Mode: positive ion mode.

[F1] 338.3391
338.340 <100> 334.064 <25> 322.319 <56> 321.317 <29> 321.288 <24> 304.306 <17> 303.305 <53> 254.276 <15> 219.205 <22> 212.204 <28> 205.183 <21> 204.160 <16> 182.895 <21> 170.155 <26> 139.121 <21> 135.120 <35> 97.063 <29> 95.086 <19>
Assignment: Tentative composition C22H44NO+. This scan alone may not settle the call. RT 8.7 min.

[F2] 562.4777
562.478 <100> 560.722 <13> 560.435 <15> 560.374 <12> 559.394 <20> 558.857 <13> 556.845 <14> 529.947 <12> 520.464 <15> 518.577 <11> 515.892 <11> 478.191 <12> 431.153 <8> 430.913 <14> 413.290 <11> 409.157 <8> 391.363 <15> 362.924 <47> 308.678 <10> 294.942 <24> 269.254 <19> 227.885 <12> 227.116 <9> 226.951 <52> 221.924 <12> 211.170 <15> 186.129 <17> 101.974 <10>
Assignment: Tentative composition C33H65NNaO4+. This ion alone may not settle the call. Some main peaks are unassigned, so the spectrum may be mixed. RT 9.8 min.

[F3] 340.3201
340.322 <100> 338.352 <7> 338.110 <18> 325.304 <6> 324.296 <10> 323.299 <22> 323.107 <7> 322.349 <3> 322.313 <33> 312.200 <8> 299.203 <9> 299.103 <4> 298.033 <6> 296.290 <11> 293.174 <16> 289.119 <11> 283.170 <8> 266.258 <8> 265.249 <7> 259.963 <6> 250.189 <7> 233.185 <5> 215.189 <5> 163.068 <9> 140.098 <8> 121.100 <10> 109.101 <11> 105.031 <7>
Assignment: Tentative composition C21H42NO2+. RT 7.5 min.

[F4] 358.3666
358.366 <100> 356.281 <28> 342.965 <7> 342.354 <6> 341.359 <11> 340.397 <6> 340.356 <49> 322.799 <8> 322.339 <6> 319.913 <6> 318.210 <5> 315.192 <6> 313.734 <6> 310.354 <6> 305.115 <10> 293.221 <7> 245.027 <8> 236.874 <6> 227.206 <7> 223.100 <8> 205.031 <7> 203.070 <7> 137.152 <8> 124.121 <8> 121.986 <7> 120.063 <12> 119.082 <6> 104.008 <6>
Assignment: Tentative composition C22H48NO2+. RT 7.1 min.

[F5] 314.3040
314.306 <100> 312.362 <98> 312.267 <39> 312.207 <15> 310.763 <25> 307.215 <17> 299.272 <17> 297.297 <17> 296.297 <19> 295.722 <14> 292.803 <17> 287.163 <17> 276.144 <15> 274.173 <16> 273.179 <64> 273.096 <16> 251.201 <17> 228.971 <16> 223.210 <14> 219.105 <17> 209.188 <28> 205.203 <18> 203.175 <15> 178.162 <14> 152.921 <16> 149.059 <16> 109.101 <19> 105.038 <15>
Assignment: Tentative composition C19H40NO2+. This scan alone may not settle the call. Some main peaks are unassigned, so the spectrum may be mixed. RT 7.4 min.

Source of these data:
Source: Homo sapiens
Acquired on: maXis
Run details: extract: ethanol-water (1:1); clinical group: healthy; method: electrospray ionization (positive), C18 reverse phase, maXis Impact; material: skin swab
Dataset: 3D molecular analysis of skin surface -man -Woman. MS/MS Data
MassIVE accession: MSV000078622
